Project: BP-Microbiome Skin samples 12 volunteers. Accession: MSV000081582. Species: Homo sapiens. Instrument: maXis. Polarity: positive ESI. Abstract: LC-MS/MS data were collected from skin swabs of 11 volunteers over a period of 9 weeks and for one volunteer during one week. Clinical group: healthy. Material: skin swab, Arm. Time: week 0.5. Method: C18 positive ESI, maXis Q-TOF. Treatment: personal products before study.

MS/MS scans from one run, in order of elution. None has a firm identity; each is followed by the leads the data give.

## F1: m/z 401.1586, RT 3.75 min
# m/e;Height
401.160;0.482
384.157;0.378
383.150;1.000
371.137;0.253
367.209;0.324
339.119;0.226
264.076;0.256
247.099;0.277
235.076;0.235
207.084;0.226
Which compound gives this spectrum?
Tentative composition C22H25O7+. This scan alone may not settle the call. Some main peaks are unassigned, so the spectrum may be mixed.

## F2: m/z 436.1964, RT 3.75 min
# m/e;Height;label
401.161;0.820;C22H25O7+ loss of H2O + NH3
330.116;0.430;C14H20NO8+
265.109;0.693;C14H17O5+
223.101;0.355;
205.085;1.000;C12H13O3+
202.056;0.360;C4H12NO8+
193.087;0.412;C11H13O3+
190.062;0.614;
173.058;0.509;
167.070;0.768;C9H11O3+
What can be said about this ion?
Tentative composition C22H30NO8+. (p = 0.85)

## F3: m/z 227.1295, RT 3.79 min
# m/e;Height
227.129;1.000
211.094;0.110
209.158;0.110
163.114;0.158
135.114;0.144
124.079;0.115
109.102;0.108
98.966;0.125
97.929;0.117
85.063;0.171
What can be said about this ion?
Ion formula C12H19O4+; adduct and structure open. This scan alone may not settle the call. Some main peaks are unassigned, so the spectrum may be mixed.

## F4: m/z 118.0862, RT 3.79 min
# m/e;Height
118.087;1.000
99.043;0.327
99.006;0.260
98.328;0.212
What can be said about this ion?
Tentative composition C5H12NO2+.

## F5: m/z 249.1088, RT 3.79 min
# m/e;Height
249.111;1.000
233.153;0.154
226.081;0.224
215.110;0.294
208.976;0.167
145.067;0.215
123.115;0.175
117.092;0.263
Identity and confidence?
Tentative composition C12H18NaO4+. This ion alone may not settle the call.

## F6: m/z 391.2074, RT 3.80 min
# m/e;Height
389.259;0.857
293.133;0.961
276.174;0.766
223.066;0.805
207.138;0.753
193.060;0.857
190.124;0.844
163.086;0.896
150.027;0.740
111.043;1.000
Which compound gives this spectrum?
Tentative composition C20H32NaO6+. This ion alone may not settle the call. Some main peaks are unassigned, so the spectrum may be mixed.

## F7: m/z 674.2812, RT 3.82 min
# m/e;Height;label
657.213;0.273;
343.103;0.687;C15H19O9+
281.175;0.263;C16H25O4+
262.090;0.291;C10H16NO7+
199.073;0.252;
199.057;0.252;
182.058;0.572;C12H8NO+
181.050;1.000;C9H9O4+
160.081;0.241;
81.034;0.237;C5H5O+
Annotation?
Tentative composition C34H44NO13+. This scan alone may not settle the call. (p = 0.80)

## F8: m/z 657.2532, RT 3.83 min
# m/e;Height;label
655.270;0.162;
411.782;0.147;
343.104;0.237;C15H19O9+
321.144;0.171;
301.176;0.145;
234.095;0.156;
199.069;0.128;
189.056;0.149;C11H9O3+
181.050;1.000;C9H9O4+
167.106;0.124;C10H15O2+
What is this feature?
Tentative composition C34H41O13+. This ion alone may not settle the call. (p = 0.78)

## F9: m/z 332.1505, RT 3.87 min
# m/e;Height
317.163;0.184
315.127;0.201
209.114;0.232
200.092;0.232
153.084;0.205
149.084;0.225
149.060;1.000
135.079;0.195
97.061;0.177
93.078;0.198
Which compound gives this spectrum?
Tentative composition C18H22NO5+. This scan alone may not settle the call.

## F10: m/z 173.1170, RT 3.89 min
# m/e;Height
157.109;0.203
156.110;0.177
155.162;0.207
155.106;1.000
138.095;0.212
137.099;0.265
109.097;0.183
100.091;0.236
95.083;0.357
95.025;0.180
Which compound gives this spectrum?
Tentative composition C9H17O3+. Some main peaks are unassigned, so the spectrum may be mixed.

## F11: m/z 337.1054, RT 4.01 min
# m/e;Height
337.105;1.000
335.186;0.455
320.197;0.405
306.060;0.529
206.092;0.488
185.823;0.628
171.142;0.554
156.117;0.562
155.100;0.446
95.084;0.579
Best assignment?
Tentative composition C18H18NaO5+. This ion alone may not settle the call. Some main peaks are unassigned, so the spectrum may be mixed.

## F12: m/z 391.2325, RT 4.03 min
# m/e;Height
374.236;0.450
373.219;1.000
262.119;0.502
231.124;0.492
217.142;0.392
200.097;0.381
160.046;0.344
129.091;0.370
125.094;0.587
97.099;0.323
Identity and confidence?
Tentative composition C20H33F2O5+. This scan alone may not settle the call. Some main peaks are unassigned, so the spectrum may be mixed.

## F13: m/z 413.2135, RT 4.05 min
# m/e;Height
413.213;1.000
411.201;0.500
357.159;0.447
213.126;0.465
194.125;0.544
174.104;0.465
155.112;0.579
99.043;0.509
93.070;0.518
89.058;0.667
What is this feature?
Tentative composition C20H32F2NaO5+. This ion alone may not settle the call.

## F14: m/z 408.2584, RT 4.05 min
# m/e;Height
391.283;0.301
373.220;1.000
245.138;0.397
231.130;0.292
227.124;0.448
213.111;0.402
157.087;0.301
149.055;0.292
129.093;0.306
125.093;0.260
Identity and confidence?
Neutral losses: H2O + NH3 to 373.220. Formula: undetermined. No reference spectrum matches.

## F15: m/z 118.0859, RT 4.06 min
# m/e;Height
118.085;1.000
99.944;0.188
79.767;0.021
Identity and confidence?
Tentative composition C5H12NO2+. This scan alone may not settle the call.
